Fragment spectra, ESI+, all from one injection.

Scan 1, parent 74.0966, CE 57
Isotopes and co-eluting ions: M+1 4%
58.0654 (999, C3H8N+ (CH4 lost)), 59.0732 (655), 55.7337 (24), 62.7104 (23)
Interpretation: Composition C4H12N+; not identified further. Likely class: Organonitrogen compounds. Retention 5.5 min.
Candidates, with the chance of each: Tetramethylammonium, C[N+](C)(C)C as [M]+ 0.30 | N,N-Dimethylethylamine, CCN(C)C as [M+H]+ 0.09 | not listed 0.61

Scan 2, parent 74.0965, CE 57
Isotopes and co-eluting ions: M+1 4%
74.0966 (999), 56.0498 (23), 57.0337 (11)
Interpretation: Composition C4H12N+; not identified further. Retention 5.8 min.

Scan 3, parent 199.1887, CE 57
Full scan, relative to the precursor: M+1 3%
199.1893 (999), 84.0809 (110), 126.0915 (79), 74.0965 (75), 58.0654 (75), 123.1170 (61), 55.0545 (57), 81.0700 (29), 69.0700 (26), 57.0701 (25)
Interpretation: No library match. No confident formula. Small ions: 74.0965 C4H12N+. Retention 5.7 min.

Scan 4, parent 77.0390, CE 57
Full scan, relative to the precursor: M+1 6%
51.0233 (999, C4H3+ (C2H2 lost)), 77.0388 (354, C6H5+ precursor), 50.0155 (249, C4H2+•), 53.0389 (245), 53.0025 (23)
Interpretation: Tentatively Phenol, Oc1ccccc1 (C6H6O, [M+H-H2O]+). Retention 5.8 min.
Candidates for C6H6O [M+H-H2O]+, with the chance of each: Phenol, Oc1ccccc1 0.66 | not listed 0.34

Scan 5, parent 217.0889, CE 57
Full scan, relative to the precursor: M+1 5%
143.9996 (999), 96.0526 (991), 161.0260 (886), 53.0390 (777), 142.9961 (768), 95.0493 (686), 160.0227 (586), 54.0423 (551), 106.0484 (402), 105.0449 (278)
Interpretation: Probably not a sample metabolite as such: magnesium adduct ion, MgC4H16N3O4Na+. Retention 5.6 min.

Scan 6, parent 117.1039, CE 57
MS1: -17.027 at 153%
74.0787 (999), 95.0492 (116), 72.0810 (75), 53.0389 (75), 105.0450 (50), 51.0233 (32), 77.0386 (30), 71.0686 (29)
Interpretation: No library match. No confident formula. Small ions: 72.0810 C4H10N+. Retention 5.7 min.

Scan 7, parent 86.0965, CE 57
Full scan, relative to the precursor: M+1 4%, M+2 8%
86.0965 (999, C5H12N+ precursor), 69.0701 (356, C5H9+ (NH3 lost)), 69.0336 (107), 57.0576 (95), 56.0497 (52, C3H6N+ (C2H6 lost)), 53.0025 (51), 58.0653 (51, C3H8N+ (C2H4 lost)), 55.8921 (32), 57.0842 (31), 70.0650 (30, C4H8N+ (CH4 lost))
Interpretation: Likely formula C5H11N ([M+H]+, ion C5H12N+). Retention 5.7 min.
Candidates for C5H11N [M+H]+, with the chance of each: pentan-2-imine, CCCC(C)=N 0.07 | Piperidine, C1CCNCC1 0.07 | not listed 0.86

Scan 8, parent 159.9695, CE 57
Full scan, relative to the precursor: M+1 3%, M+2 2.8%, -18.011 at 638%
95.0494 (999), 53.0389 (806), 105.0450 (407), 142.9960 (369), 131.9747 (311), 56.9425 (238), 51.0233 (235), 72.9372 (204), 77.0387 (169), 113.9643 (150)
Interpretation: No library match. No confident formula. Mass differences fit CO to 131.9747, CH2O2 to 113.9643. Retention 5.1 min.

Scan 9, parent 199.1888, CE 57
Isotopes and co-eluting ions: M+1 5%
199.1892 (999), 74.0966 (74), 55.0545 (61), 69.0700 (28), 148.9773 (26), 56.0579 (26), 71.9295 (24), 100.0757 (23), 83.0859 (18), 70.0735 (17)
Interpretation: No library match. No confident formula. Small ions: 74.0966 C4H12N+. Retention 4.9 min.

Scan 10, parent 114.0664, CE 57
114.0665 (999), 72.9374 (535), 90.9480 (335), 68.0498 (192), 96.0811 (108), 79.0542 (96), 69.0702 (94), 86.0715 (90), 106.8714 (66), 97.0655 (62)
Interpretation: Ion formula probably C4H8N3O+. The spectrum may be mixed. Retention 4.8 min.

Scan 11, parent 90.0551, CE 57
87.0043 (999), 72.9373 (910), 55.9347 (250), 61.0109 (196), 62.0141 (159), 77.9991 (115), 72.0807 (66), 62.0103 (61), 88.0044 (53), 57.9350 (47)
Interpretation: Composition C3H8NO2+; not identified further. Much of the strong signal is not assigned to this ion. The spectrum may be mixed. Retention 5.1 min.

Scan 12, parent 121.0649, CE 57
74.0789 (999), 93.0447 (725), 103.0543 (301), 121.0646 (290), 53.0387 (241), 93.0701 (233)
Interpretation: Ion formula probably C8H9O+. The spectrum may be mixed. Retention 5.2 min.

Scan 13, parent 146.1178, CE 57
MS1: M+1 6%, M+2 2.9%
146.1178 (999, C7H16NO2+ precursor), 102.0915 (196, C5H12NO+ (C2H4O lost)), 123.9646 (134), 64.9275 (131), 58.0654 (121, C3H8N+ (C4H8O2 lost)), 100.0758 (41, C5H10NO+ (C2H6O lost)), 118.9676 (37), 62.9292 (32), 101.0838 (26), 71.0731 (23)
Interpretation: Tentatively 2-(4-methylmorpholin-4-ium-4-yl)ethanol, C[N+]1(CCO)CCOCC1 (C7H16NO2, [M]+). Retention 5.1 min.
Candidates for C7H16NO2 [M]+, with the chance of each: 2-(4-methylmorpholin-4-ium-4-yl)ethanol, C[N+]1(CCO)CCOCC1 0.68 | not listed 0.32

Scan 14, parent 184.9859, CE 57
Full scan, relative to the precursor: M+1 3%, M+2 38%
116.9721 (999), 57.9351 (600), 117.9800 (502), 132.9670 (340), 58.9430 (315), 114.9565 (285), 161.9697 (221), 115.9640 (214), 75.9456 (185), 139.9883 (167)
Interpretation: Likely inorganic or metal-containing ion. Retention 4.8 min.

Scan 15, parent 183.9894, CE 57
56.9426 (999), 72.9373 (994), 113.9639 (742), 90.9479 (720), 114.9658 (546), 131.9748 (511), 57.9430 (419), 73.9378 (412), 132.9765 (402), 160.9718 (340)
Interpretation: Likely inorganic or metal-containing ion. Retention 4.8 min.

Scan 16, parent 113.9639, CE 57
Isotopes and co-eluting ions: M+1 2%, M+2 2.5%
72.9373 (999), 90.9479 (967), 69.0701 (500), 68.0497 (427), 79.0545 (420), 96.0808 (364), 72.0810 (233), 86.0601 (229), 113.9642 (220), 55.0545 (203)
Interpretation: Probably not a sample metabolite as such: iron adduct ion, FeC2H4NO+. Retention 5.4 min.

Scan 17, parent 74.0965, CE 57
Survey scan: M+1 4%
58.0654 (999, C3H8N+ (CH4 lost)), 59.0732 (568), 57.9442 (26), 68.8771 (23)
Interpretation: Likely formula C4H11N ([M+H]+, ion C4H12N+). Likely class: Organonitrogen compounds. Retention 5.5 min.
Candidates, with the chance of each: N,N-Dimethylethylamine, CCN(C)C as [M+H]+ 0.35 | Tetramethylammonium, C[N+](C)(C)C as [M]+ 0.17 | Sec-Butylamine, CCC(C)N as [M+H]+ 0.12 | Diethylamine, CCNCC as [M+H]+ 0.11 | not listed 0.25

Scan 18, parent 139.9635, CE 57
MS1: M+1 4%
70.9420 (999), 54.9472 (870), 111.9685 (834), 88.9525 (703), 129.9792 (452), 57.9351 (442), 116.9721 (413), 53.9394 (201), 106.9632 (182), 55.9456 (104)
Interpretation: Likely inorganic or metal-containing ion. Retention 4.8 min.

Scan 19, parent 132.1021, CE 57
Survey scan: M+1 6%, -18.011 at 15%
86.0965 (999, C5H12N+ (CH2O2 lost)), 90.9033 (230), 69.0701 (42, C5H9+ (CH5NO2 lost)), 108.9138 (30), 132.1019 (26, C6H14NO2+ precursor)
Interpretation: [M+H]+ of C6H13NO2; a weak lead is Leucine, CC(C)CC(N)C(=O)O or something close to it. Likely class: Carboxylic acids and derivatives. Retention 5.6 min.
Candidates for C6H13NO2 [M+H]+, with the chance of each: Leucine, CC(C)CC(N)C(=O)O 0.55 | Isoleucine, CCC(C)C(N)C(=O)O 0.10 | not listed 0.35

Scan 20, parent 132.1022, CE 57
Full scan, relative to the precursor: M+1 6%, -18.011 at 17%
86.0966 (999, C5H12N+ (CH2O2 lost)), 90.9035 (361), 108.9139 (66), 69.0700 (43, C5H9+ (CH5NO2 lost)), 126.9250 (32)
Interpretation: [M+H]+ of C6H13NO2; a weak lead is Leucine, CC(C)CC(N)C(=O)O or something close to it. Retention 4.8 min.
Candidates for C6H13NO2 [M+H]+, with the chance of each: Leucine, CC(C)CC(N)C(=O)O 0.55 | Isoleucine, CCC(C)C(N)C(=O)O 0.10 | not listed 0.35

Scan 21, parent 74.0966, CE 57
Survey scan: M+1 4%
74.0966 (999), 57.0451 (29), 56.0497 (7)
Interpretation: Ion formula probably C4H12N+. A better scan would help confirm this. Retention 5.6 min.

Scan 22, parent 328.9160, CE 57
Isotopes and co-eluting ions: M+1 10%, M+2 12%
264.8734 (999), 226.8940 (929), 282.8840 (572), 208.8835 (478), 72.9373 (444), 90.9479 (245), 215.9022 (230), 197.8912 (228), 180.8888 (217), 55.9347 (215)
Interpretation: Likely inorganic or metal-containing ion. Retention 4.8 min.

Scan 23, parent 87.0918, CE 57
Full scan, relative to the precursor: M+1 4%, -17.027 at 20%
87.0919 (999, C4H11N2+ precursor), 70.0653 (457, C4H8N+ (NH3 lost)), 59.0606 (32, C2H7N2+ (C2H4 lost)), 59.9937 (11)
Interpretation: Likely formula C4H10N2 ([M+H]+, ion C4H11N2+). Retention 5.1 min.
Candidates for C4H10N2 [M+H]+, with the chance of each: 3-iminobutan-2-amine, CC(=N)C(C)N 0.11 | 2-methylcyclopropane-1,1-diamine, CC1CC1(N)N 0.05 | not listed 0.84

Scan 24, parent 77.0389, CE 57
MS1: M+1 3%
51.0233 (999, C4H3+ (C2H2 lost)), 77.0387 (329, C6H5+ precursor), 50.0154 (261, C4H2+•), 53.0389 (240), 53.0025 (21)
Interpretation: Composition C6H5+; not identified further. Possibly formed in the source. Retention 5.5 min.

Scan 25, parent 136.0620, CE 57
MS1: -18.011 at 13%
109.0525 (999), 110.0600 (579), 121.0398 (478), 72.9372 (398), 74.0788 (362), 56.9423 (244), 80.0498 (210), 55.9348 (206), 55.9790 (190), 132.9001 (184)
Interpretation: Ion formula probably C5H6N5+. A better scan would help confirm this. Much of the strong signal is not assigned to this ion. Retention 5.4 min.

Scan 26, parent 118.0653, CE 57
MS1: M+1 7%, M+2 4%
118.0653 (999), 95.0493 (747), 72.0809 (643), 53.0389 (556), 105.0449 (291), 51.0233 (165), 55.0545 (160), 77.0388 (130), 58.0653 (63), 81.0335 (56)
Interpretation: Composition C8H8N+; not identified further. Retention 5.2 min.

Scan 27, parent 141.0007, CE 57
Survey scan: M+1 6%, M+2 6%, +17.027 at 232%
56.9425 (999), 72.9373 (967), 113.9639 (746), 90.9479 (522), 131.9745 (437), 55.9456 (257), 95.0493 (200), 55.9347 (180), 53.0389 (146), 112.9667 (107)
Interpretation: Likely inorganic or metal-containing ion. Retention 5.0 min.

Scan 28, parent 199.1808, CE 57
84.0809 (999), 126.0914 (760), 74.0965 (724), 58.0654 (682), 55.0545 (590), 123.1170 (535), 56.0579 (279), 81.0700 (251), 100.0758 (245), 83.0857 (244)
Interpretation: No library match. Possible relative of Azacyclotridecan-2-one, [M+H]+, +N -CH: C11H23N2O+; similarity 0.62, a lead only. Candidate ion formulas, none certain: C11H23N2O+, score 0.95. If right, neutral C11H22N2O, [M+H]+. Assuming C11H23N2O+: assigned ions: 126.0914 C7H12NO+, 123.1170 C9H15+, 100.0758 C5H10NO+, 84.0809 C5H10N+, 83.0857 C6H11+, 81.0700 C6H9+, 74.0965 C4H12N+, 58.0654 C3H8N+, 55.0545 C4H7+. The spectrum may be mixed. Retention 5.7 min.

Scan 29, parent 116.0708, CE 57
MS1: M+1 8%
70.0653 (999, C4H8N+ (CH2O2 lost)), 72.0810 (154, C4H10N+ (CO2 lost)), 116.0708 (135, C5H10NO2+ precursor), 74.0967 (21)
Interpretation: Likely formula C5H9NO2 ([M+H]+, ion C5H10NO2+). Retention 5.6 min.
Candidates for C5H9NO2 [M+H]+, with the chance of each: Proline, O=C(O)C1CCCN1 0.32 | not listed 0.68

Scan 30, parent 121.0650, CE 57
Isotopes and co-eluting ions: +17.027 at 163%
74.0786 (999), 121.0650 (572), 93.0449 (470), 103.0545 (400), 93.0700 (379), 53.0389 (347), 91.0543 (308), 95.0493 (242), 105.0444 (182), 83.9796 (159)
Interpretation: Composition C8H9O+; not identified further. A better scan would help confirm this. Retention 5.6 min.

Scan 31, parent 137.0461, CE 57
137.0460 (999, C5H5N4O+ precursor), 110.0350 (136, C4H4N3O+ (HCN lost)), 119.0353 (116, C5H3N4+ (H2O lost)), 55.9899 (100)
Interpretation: Likely formula C5H4N4O ([M+H]+, ion C5H5N4O+). The spectrum may be mixed. Retention 4.8 min.
Candidates for C5H4N4O [M+H]+, with the chance of each: Allopurinol, Oc1ncnc2n[nH]cc12 0.44 | Hypoxanthine, Oc1ncnc2nc[nH]c12 0.04 | not listed 0.52

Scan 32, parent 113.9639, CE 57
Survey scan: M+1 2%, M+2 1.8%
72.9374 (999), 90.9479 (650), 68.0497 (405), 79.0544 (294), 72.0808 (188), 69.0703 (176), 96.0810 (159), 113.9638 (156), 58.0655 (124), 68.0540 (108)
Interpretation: Probably not a sample metabolite as such: iron adduct ion, FeC2H4NO+. Retention 4.8 min.

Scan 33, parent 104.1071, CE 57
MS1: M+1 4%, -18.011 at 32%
104.1071 (999, C5H14NO+ precursor), 62.9293 (423), 60.0810 (397, C3H10N+ protonated trimethylamine), 58.0654 (98, C3H8N+ dimethyliminium), 59.0732 (25)
Interpretation: [M]+ of C5H14NO: Choline, C[N+](C)(C)CCO. Likely class: Organonitrogen compounds. Retention 5.1 min.
Candidates for C5H14NO [M]+, with the chance of each: Choline, C[N+](C)(C)CCO 0.92 | not listed 0.08

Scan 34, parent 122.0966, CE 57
122.0966 (999, C8H12N+ precursor), 79.0542 (80, C6H7+ (C2H5N lost)), 106.0654 (74, C7H8N+ (CH4 lost)), 65.8127 (54), 73.4836 (53)
Interpretation: Likely formula C8H11N ([M+H]+, ion C8H12N+). A better scan would help confirm this. The spectrum may be mixed. Retention 5.0 min.
Candidates for C8H11N [M+H]+, with the chance of each: 2-Ethylaniline, CCc1ccccc1N 0.42 | 4-ethylaniline, CCc1ccc(N)cc1 0.06 | 2,5-Xylidine, Cc1ccc(C)c(N)c1 0.05 | not listed 0.47

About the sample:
Species named by the depositors: Eggerthella lenta
Acquired on: Thermo Q Exactive HF hybrid Orbitrap
Sample: strain: 2243; chromatography: HILIC; ACQUITY UPLC BEH Amide (150 x 2.1mm,1.7um); arg group: HR
Dataset: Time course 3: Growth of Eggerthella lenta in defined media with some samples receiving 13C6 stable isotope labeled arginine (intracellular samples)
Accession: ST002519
